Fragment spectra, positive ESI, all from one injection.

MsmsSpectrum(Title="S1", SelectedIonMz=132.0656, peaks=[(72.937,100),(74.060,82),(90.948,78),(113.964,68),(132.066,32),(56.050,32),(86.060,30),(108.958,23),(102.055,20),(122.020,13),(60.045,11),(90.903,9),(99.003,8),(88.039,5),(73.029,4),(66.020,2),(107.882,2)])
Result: Ion formula C5H10NO3+; adduct and structure open. Possibly formed in the source. Much of the strong signal is not assigned to this ion. Observed at 0.8 min.

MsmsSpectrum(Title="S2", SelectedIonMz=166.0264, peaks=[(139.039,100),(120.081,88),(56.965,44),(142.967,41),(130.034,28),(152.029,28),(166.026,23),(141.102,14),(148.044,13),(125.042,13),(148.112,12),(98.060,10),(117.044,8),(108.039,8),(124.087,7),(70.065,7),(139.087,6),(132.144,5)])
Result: Small ions: 98.060 C5H8NO+, 70.065 C4H8N+. Observed at 0.5 min.

MsmsSpectrum(Title="S3", SelectedIonMz=236.0967, ChargeState="1+", peaks=[(102.055,100,"C4H8NO2+"),(103.058,91,"C5H11S+"),(161.064,50),(236.096,44,"C9H18NO4S+ (precursor)"),(56.050,39,"C3H6N+"),(133.069,36),(132.065,29,"C5H10NO3+"),(190.091,29,"C8H16NO2S+"),(57.053,21),(218.086,19),(160.060,19,"C6H10NO4+"),(103.052,15),(104.071,8,"C4H10NO2+"),(122.081,7,"C4H12NO3+"),(143.122,7),(163.844,6),(128.055,6),(86.011,5),(59.022,5),(82.057,5)])
Result: Ion C9H18NO4S+, likely [M+H]+ of C9H17NO4S; structure open. Likely class: Carboxylic acids and derivatives. Observed at 0.6 min.

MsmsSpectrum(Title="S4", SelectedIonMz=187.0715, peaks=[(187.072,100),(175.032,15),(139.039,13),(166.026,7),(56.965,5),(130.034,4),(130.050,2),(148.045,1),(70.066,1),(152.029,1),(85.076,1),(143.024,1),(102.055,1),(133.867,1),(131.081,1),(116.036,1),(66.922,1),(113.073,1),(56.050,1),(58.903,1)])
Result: Ion formula probably C7H11N2O4+. This spectrum alone may not be enough to confirm it. Observed at 0.8 min.

MsmsSpectrum(Title="S5", SelectedIonMz=217.0815, peaks=[(102.055,100,"C4H8NO2+"),(189.087,62,"C7H13N2O4+"),(143.082,32,"C6H11N2O2+"),(56.050,12,"C3H6N+"),(217.083,11,"C8H13N2O5+ (precursor)"),(130.050,11,"C5H8NO3+"),(171.077,9,"C7H11N2O3+"),(58.066,9,"C3H8N+"),(69.997,4),(72.081,4,"C4H10N+")])
Result: Ion C8H13N2O5+, likely [M+H]+ of C8H12N2O5; structure open. Likely class: Carboxylic acids and derivatives. Observed at 0.4 min.
Candidates, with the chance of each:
- 2-[4-(carboxymethyl)-3-oxopiperazin-1-yl]acetic acid, O=C(O)CN1CCN(CC(=O)O)C(=O)C1 as [M+H]+, p=0.29
- Ethylenediaminetriacetic acid, O=C(O)CNCCN(CC(=O)O)CC(=O)O as [M+H-H2O]+, p=0.18
- other, p=0.53

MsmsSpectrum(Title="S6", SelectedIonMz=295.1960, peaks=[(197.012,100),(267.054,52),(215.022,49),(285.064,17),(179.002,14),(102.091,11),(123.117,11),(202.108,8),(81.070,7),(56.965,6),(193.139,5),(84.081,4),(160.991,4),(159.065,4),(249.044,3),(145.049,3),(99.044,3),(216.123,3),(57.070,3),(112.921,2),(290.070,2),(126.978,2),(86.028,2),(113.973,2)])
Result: Small ions: 102.091 C5H12NO+, 81.070 C6H9+. Observed at 3.4 min.

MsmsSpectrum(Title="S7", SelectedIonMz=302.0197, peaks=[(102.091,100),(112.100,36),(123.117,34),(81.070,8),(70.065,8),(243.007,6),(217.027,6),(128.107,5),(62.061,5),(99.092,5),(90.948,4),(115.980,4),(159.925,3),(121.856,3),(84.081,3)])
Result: Small ions: 99.092 C5H11N2+, 81.070 C6H9+, 70.065 C4H8N+. Observed at 0.8 min.

MsmsSpectrum(Title="S8", SelectedIonMz=120.1020, peaks=[(58.066,100,"C3H8N+"),(120.102,54,"C5H14NO2+ (precursor)"),(102.091,46,"C5H12NO+"),(60.951,14),(84.081,9,"C5H10N+")])
Result: [M+H]+ of C5H13NO2; best candidate, uncertain: Methyldiethanolamine, CN(CCO)CCO. Observed at 0.3 min.
Candidates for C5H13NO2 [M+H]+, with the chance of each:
- Methyldiethanolamine, CN(CCO)CCO, p=0.69
- other, p=0.31

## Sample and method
Source given for the study: environmental samples
Mass spectrometer: Q Exactive
Method: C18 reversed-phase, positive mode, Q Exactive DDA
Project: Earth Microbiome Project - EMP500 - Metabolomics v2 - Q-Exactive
